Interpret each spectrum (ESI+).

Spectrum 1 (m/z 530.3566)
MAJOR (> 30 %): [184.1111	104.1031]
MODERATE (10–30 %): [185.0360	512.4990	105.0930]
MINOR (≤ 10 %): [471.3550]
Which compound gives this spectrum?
Tentative composition C26H54NNaO6P+. This ion alone may not settle the call. RT 16.9 min.
Annotated peaks: m/z 184.1111 C13H14N+ | m/z 471.3550 C25H53NaO4P+ (CHNO2 lost)

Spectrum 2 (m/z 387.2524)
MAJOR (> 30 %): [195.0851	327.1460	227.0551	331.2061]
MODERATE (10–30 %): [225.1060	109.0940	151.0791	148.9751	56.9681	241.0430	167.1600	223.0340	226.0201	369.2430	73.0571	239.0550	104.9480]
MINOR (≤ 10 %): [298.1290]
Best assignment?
Tentative composition C24H35O4+. Some main peaks are unassigned, so the spectrum may be mixed. RT 16.9 min.

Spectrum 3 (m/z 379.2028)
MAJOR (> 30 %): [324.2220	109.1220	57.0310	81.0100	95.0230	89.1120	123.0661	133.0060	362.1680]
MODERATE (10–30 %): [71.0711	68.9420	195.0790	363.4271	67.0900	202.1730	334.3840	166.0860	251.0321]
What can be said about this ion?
Not annotated. RT 17.0 min.

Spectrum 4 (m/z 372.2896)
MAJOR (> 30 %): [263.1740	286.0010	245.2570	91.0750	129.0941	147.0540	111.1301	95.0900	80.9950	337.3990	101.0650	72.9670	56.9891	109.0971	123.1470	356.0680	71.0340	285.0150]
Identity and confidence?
No annotation. RT 17.0 min.

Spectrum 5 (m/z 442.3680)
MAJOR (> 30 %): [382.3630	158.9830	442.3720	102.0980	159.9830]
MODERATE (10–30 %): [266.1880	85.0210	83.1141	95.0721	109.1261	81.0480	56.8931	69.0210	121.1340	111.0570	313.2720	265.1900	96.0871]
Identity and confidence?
Unassigned. RT 17.0 min.

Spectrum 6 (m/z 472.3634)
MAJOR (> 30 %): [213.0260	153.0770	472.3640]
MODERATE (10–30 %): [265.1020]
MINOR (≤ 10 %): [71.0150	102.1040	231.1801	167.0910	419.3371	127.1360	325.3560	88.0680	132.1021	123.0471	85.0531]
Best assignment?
Not annotated. RT 16.9 min.

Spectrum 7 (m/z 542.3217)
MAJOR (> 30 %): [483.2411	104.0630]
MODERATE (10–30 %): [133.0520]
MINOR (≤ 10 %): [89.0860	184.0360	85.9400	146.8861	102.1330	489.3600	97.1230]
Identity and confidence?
Tentative composition C26H50NNaO7P+. This ion alone may not settle the call. Some main peaks are unassigned, so the spectrum may be mixed. RT 16.9 min.

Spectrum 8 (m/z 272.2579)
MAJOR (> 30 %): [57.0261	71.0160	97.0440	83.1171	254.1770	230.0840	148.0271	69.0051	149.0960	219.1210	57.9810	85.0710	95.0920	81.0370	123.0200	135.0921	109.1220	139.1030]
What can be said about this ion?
Tentative composition C16H34NO2+. Some main peaks are unassigned, so the spectrum may be mixed. RT 17.0 min.

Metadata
Organism: Homo sapiens
Mass spectrometer: Orbitrap Eclipse
Study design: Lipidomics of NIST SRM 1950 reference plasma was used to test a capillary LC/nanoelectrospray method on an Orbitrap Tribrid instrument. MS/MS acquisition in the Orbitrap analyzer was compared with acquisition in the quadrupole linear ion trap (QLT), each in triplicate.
Method: MS/MS in quadrupole linear ion trap
Material: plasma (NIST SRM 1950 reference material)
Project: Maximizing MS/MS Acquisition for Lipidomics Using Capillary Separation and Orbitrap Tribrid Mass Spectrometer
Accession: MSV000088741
